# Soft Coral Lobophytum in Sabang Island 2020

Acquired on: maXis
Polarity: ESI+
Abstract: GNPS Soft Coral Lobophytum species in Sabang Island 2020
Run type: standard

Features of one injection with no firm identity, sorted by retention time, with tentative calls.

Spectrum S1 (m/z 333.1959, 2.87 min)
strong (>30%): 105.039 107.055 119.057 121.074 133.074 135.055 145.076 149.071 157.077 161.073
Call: Small ions: 145.076 C9H9N2+.

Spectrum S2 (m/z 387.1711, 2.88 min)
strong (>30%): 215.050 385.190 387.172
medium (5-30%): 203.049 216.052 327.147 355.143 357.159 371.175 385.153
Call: Tentative composition C24H23N2O3+. This ion alone may not settle the call.
Assigned peaks: m/z 355.143 C23H19N2O2+ loss of CH4O; m/z 357.159 C23H21N2O2+ loss of CH2O; m/z 387.172 C24H23N2O3+ precursor

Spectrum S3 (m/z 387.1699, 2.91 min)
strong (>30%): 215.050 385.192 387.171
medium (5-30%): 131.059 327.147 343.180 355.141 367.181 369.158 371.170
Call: Neutral losses: H2O to 369.158, CO2 to 343.180.
